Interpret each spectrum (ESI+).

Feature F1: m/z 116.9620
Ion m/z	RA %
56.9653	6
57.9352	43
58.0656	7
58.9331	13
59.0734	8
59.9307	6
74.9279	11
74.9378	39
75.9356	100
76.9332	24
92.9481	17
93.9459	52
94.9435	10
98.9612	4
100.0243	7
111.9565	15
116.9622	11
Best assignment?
Likely inorganic or metal-containing ion. tR 0.2 min.

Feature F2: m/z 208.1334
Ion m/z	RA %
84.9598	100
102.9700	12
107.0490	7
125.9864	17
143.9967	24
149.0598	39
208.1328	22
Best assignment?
Precursor loses C3H9N to 149.0598. Peaks explained: 149.0598 C9H9O2+, 107.0490 C7H7O+. Best ion formula, uncertain: C12H18NO2+. Some main peaks are unassigned, so the spectrum may be mixed. tR 1.8 min.

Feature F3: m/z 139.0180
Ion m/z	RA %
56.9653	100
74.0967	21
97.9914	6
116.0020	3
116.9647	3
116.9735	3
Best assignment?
Likely inorganic or metal-containing ion. tR 2.0 min.

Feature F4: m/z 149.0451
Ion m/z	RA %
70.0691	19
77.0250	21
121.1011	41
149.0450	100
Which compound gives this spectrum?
Best ion formula, uncertain: C6H13S2+. tR 2.0 min.

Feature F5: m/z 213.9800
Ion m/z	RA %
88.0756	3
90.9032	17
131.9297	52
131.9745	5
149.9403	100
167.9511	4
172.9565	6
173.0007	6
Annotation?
Likely inorganic or metal-containing ion. tR 2.2 min.

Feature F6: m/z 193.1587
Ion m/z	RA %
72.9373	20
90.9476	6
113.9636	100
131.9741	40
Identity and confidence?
The ion is C13H21O+. A better scan would help confirm this. Some main peaks are unassigned, so the spectrum may be mixed. tR 2.3 min.

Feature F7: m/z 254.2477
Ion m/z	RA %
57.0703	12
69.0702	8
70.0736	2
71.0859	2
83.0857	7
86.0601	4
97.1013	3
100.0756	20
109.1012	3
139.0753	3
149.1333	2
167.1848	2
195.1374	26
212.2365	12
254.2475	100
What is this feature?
Precursor loses C2H2O to 212.2365. Fragment formulas: 212.2365 C14H30N+, 100.0756 C5H10NO+, 69.0702 C5H9+, 57.0703 C4H9+. Ion C16H32NO+, likely [M+H]+ of C16H31NO; structure open. tR 2.3 min.
Structure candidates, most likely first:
  N-tetradec-1-enylacetamide, CCCCCCCCCCCCC=CNC(C)=O as [M+H]+ (0.23)
  N-(3-hydroxytetradecan-2-yl)acetamide, CCCCCCCCCCCC(O)C(C)NC(C)=O as [M+H-H2O]+ (0.03)
  not listed (0.74)

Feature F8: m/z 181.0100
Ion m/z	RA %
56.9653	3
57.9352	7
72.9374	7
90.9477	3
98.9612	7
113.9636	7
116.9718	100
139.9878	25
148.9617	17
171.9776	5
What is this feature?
Likely inorganic or metal-containing ion. tR 2.4 min.

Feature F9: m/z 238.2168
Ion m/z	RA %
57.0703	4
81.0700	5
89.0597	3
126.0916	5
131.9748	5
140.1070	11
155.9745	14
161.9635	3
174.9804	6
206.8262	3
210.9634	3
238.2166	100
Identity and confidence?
The ion is C15H28NO+. A better scan would help confirm this. tR 2.4 min.

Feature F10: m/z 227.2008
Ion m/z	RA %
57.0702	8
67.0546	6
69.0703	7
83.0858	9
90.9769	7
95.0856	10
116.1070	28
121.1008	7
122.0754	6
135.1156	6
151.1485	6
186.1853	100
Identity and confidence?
The ion is C14H27O2+. A better scan would help confirm this. Some main peaks are unassigned, so the spectrum may be mixed. tR 2.4 min.

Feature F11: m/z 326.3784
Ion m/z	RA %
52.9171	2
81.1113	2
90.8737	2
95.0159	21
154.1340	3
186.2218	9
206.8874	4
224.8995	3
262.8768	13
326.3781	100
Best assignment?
Best ion formula, uncertain: C22H48N+. tR 2.5 min.

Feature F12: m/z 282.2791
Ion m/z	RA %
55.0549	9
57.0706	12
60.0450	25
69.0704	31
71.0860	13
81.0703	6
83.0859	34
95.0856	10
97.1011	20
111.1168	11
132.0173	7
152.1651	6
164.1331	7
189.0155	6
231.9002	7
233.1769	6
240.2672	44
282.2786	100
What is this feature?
Peaks explained: 97.1011 C7H13+, 83.0859 C6H11+, 69.0704 C5H9+, 60.0450 C2H6NO+. The ion is C18H36NO+. tR 2.5 min.
Structure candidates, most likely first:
  N-[(E)-hexadec-2-enyl]acetamide, CCCCCCCCCCCCCC=CCNC(C)=O as [M+H]+ (0.26)
  N-[(2S,3R)-3-hydroxyhexadecan-2-yl]acetamide, CCCCCCCCCCCCCC(O)C(C)NC(C)=O as [M+H-H2O]+ (0.08)
  not listed (0.66)

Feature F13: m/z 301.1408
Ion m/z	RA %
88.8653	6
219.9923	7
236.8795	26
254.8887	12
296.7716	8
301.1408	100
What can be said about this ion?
Best ion formula, uncertain: C16H22NaO4+. tR 2.6 min.

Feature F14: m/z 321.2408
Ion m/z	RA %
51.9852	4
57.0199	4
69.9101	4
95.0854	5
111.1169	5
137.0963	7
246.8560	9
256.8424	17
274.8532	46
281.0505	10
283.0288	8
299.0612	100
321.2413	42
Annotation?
Likely siloxane background ion. tR 2.6 min.

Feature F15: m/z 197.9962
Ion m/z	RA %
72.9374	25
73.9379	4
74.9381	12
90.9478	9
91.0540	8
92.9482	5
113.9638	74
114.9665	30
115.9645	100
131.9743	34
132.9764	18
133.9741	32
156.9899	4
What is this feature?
Likely inorganic or metal-containing ion. tR 2.6 min.

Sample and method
MS platform: Q Exactive
Sample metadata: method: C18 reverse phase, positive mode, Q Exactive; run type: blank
Data set: ONR Primary - Stool
